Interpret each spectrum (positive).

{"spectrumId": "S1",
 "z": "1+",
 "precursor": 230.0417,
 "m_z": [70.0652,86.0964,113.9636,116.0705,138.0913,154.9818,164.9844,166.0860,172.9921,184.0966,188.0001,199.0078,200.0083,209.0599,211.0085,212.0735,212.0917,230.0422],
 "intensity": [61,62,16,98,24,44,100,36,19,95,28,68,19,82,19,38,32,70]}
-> Tentative composition C10H9NNaO4+. Another ion of the same compound would help confirm this. Much of the strong signal is not assigned to this ion. Retention 2.6 min.

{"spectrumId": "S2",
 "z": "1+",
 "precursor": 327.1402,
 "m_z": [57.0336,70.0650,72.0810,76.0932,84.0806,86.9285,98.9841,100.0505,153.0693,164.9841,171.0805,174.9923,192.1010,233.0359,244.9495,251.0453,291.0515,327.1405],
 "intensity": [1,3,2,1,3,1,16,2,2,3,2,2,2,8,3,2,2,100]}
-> Small ions: 100.0505 C3H6N3O+, 84.0806 C5H10N+, 72.0810 C4H10N+, 70.0650 C4H8N+, 57.0336 C3H5O+. Often a marker: 84.0806 (lysine or pipecolate immonium), 70.0650 (proline immonium); isomers are possible. No confident formula. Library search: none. Retention 2.5 min.

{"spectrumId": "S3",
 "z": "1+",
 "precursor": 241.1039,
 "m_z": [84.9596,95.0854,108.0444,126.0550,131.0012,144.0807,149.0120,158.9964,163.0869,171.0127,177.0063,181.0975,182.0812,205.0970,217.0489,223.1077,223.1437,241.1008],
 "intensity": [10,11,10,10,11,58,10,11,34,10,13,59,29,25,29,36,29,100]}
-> Small ions: 144.0807 C10H10N+, 95.0854 C7H11+. No confident formula. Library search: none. Retention 2.7 min.

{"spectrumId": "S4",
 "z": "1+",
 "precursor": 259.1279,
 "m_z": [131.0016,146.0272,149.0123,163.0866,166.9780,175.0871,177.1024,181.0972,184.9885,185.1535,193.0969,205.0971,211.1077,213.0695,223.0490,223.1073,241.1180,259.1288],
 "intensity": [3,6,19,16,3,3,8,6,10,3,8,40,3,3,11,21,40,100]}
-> Tentative composition C11H19N2O5+. Another ion of the same compound would help confirm this. Retention 1.8 min.
Assigned peaks: 163.0866 C9H11N2O+ loss of C2H8O4 | 175.0871 C10H11N2O+ loss of CH8O4 | 177.1024 C10H13N2O+ loss of CH6O4 | 181.0972 C9H13N2O2+ loss of C2H6O3 | 193.0969 C10H13N2O2+ loss of CH6O3 | 205.0971 C11H13N2O2+ loss of 3 H2O | 211.1077 C10H15N2O3+ loss of CH4O2 | 223.1073 C11H15N2O3+ loss of 2 H2O | 241.1180 C11H17N2O4+ loss of H2O | 259.1288 C11H19N2O5+ (precursor)

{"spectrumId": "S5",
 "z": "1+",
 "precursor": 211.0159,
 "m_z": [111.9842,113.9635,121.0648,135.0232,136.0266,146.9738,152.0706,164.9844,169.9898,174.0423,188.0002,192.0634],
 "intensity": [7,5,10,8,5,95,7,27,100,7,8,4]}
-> No confident formula. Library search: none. Retention 2.1 min.

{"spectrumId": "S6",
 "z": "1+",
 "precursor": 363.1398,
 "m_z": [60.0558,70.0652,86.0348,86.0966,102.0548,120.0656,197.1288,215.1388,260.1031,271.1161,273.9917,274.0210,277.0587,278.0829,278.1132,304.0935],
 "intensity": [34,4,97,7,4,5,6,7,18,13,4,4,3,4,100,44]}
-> Tentative composition C14H28KO8+. Another ion of the same compound would help confirm this. Retention 2.3 min.

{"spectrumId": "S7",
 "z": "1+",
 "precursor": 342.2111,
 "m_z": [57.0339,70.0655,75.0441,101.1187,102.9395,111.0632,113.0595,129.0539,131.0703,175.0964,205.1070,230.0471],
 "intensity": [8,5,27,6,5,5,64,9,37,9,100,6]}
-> C14H32NO8+; most likely C14H28O8 as [M+NH4]+. No structure assigned. Retention 2.4 min.
Assigned peaks: 57.0339 C3H5O+ | 75.0441 C3H7O2+ | 113.0595 C6H9O2+ | 129.0539 C6H9O3+ | 131.0703 C6H11O3+ | 175.0964 C8H15O4+

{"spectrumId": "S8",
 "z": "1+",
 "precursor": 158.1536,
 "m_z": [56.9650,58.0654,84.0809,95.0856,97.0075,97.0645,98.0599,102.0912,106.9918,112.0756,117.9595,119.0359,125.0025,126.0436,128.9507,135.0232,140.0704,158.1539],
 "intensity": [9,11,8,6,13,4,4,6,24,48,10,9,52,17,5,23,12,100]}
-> Tentative composition C9H20NO+. Possibly formed in the source. Much of the strong signal is not assigned to this ion. Retention 2.5 min.

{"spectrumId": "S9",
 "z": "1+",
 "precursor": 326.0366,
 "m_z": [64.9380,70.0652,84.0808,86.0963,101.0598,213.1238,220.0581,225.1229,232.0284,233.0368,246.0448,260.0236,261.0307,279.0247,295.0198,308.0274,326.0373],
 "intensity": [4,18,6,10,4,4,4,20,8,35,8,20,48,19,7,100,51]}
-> Likely Urothion, CSc1c(C(O)CO)sc2nc3nc(N)[nH]c(=O)c3nc12 (C11H11N5O3S2, [M+H]+). Class: Pteridines and derivatives. Retention 2.6 min.
Candidates for C11H11N5O3S2 [M+H]+, with the chance of each: Urothion, CSc1c(C(O)CO)sc2nc3nc(N)[nH]c(=O)c3nc12: 0.74 | none of these: 0.26
Assigned peaks: 70.0652 C4H8N+ | 101.0598 C5H9O2+ | 232.0284 C9H6N5OS+ loss of C2H6O2S | 246.0448 C10H8N5OS+ loss of CH4O2S | 260.0236 C10H6N5O2S+ loss of CH6OS | 261.0307 C10H7N5O2S+• | 279.0247 C10H9N5OS2+• | 308.0274 C11H10N5O2S2+ loss of H2O | 326.0373 C11H12N5O3S2+ (precursor)

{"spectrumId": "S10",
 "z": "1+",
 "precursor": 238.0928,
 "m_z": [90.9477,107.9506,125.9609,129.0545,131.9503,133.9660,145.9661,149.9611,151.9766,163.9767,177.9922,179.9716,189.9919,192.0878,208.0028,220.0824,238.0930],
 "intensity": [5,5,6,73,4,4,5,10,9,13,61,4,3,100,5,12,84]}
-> C9H12N5O3+; most likely C9H11N5O3 as [M+H]+. No structure assigned. Retention 2.2 min.
Candidates for C9H11N5O3 [M+H]+, with the chance of each: Sepiapterin, CC(O)C(=O)C1=Nc2c([nH]c(N)nc2=O)NC1: 0.40 | none of these: 0.60
Assigned peaks: 129.0545 C6H9O3+ | 192.0878 C8H10N5O+ loss of CH2O2 | 220.0824 C9H10N5O2+ loss of H2O | 238.0930 C9H12N5O3+ (precursor)

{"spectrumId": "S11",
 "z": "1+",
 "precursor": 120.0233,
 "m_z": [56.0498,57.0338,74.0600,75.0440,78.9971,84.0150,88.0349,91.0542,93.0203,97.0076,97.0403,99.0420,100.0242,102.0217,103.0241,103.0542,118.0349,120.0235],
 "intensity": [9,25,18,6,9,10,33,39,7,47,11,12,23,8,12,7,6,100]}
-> Small ions: 75.0440 C3H7O2+, 57.0338 C3H5O+, 56.0498 C3H6N+. No confident formula. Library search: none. Retention 2.1 min.

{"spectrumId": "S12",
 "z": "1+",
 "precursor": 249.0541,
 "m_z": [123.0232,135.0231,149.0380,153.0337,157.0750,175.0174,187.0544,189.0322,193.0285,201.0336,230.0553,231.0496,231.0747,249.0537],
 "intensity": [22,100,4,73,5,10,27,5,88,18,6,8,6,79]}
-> Likely calcium adduct ion: CaC10H13N2O3+. Retention 2.1 min.

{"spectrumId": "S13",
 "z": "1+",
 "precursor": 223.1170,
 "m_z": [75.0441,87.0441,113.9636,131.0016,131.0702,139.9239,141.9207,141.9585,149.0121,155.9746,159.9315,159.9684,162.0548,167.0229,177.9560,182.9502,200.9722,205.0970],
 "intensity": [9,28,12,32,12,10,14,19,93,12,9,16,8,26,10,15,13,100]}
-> Small ions: 131.0702 C6H11O3+, 87.0441 C4H7O2+, 75.0441 C3H7O2+. No confident formula. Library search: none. Retention 2.3 min.

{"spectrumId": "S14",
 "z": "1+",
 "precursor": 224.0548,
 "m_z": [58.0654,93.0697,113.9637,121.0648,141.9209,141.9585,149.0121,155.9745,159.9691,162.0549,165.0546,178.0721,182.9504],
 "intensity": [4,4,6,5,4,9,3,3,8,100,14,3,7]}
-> Tentative composition C10H10NO5+. The call may need more than this one scan. Retention 2.1 min.
Candidates for C10H9NO5 [M+H]+, with the chance of each: 2,3-dihydro-3,5-dihydroxy-2-oxo-3-indoleacetic acid, O=C(O)CC1(O)C(=O)Nc2ccc(O)cc21: 0.29 | 4,6-dihydroxy-2-oxo-1,3-dihydroquinoline-4-carboxylic acid, O=C1CC(O)(C(=O)O)c2cc(O)ccc2N1: 0.03 | none of these: 0.68
Assigned peaks: 93.0697 C7H9+ | 121.0648 C8H9O+ | 162.0549 C9H8NO2+ loss of CH2O3 | 165.0546 C9H9O3+ loss of CHNO2

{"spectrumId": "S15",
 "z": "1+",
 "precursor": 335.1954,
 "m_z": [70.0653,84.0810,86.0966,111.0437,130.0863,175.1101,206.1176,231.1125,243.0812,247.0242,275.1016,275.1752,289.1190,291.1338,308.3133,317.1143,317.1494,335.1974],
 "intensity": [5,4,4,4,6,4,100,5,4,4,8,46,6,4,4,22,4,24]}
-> Neutral losses: C2H4O2 to 275.1752. Small ions: 130.0863 C6H12NO2+, 70.0653 C4H8N+. Tentative formulas, best first: C18H27N2O4+ (score 0.47, explains 56%). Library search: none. Retention 2.7 min.

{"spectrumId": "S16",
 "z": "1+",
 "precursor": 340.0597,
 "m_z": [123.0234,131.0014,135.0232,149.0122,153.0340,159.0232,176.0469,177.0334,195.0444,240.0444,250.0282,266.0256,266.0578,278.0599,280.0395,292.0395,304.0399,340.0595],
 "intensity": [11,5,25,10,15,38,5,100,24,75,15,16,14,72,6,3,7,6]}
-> Tentative formulas, best first: C18H11FNO5+ (score 0.55, explains 98%). Top candidate: [M+H]+ of C18H10FNO5. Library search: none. Retention 2.1 min.

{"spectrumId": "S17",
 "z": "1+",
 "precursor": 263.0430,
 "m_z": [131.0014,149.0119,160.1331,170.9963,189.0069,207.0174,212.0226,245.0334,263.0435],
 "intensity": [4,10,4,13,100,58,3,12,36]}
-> Neutral losses: H2O to 245.0334. Tentative formulas, best first: C6H17O7P2+ (score 0.83, explains 70%); C11H13NaO4P+ (score 0.12, explains 88%). Top candidate: [M+H]+ of C6H16O7P2. If C6H17O7P2+: peaks explained: 245.0334 C6H15O6P2+, 207.0174 C3H13O6P2+, 189.0069 C3H11O5P2+, 170.9963 C3H9O4P2+, 149.0119 CH11O4P2+. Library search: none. Retention 2.0 min.

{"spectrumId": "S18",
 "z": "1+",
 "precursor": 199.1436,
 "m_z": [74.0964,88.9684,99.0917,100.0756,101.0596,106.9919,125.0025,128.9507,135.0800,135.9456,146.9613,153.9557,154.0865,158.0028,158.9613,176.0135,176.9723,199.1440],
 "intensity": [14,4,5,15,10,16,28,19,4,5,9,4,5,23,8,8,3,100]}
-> The ion is C10H19N2O2+. A better scan would help confirm this. Retention 2.5 min.

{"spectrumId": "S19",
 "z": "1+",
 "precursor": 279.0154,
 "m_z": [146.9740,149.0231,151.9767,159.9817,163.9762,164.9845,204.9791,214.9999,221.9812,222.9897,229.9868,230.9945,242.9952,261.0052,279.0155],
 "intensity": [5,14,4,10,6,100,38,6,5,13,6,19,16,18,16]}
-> Neutral losses: H2O to 261.0052, 2 H2O to 242.9952. Tentative formulas, best first: C12H8ClN2O4+ (score 0.47, explains 76%). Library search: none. Retention 2.0 min.

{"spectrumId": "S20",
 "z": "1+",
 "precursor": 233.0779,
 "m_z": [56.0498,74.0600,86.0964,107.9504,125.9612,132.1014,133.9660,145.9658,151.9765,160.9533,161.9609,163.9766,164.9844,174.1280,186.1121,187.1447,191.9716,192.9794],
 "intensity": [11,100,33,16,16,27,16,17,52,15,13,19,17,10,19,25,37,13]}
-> Reads as inorganic or metal-containing ion. A better scan would help confirm this. Retention 2.4 min.

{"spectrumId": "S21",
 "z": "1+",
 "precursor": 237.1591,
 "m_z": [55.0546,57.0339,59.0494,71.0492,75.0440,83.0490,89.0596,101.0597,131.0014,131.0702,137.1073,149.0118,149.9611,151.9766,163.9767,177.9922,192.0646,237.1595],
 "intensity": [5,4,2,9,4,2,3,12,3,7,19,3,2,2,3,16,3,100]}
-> Tentative composition C13H21N2O2+. Retention 2.6 min.
Assigned peaks: 55.0546 C4H7+ | 57.0339 C3H5O+ | 59.0494 C3H7O+ | 71.0492 C4H7O+ | 75.0440 C3H7O2+ | 83.0490 C5H7O+ | 101.0597 C5H9O2+ | 137.1073 C8H13N2+ | 237.1595 C13H21N2O2+ (precursor)

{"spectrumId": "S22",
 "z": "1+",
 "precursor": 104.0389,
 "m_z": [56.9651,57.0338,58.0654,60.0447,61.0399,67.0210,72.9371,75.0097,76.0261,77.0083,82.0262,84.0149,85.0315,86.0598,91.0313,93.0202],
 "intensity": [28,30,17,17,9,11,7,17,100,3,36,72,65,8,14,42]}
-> Small ions: 58.0654 C3H8N+. No confident formula. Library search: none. Retention 1.8 min.

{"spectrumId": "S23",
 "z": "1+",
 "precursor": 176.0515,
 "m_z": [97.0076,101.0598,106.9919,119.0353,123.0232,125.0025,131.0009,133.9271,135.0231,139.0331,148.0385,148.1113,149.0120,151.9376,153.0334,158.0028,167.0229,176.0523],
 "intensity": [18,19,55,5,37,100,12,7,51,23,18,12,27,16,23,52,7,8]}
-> Small ions: 101.0598 C5H9O2+. No confident formula. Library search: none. Retention 2.5 min.

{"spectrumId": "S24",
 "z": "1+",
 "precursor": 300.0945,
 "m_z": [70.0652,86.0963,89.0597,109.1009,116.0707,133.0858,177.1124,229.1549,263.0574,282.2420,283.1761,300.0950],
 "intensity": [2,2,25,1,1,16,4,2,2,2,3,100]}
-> C13H15N3NaO4+; most likely C13H15N3O4 as [M+Na]+. No structure assigned. Another ion of the same compound would help confirm this. Retention 2.8 min.
Assigned peaks: 70.0652 C4H8N+ | 86.0963 C5H12N+ | 89.0597 C4H9O2+ | 109.1009 C8H13+ | 116.0707 C5H10NO2+ | 300.0950 C13H15N3NaO4+ (precursor)

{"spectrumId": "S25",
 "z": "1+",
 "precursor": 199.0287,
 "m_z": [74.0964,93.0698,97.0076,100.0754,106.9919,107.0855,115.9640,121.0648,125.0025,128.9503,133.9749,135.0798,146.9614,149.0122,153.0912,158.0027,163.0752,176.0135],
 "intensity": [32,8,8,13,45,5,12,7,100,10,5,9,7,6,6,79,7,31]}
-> Small ions: 121.0648 C8H9O+. No confident formula. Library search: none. Retention 2.7 min.

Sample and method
Species named by the depositors: Mammalia
Acquired on: Q Exactive
Method: LC-MS/MS, Q Exactive, DDA
Dataset: LC-MS/MS metabolomes of fecal samples from zoo mammals
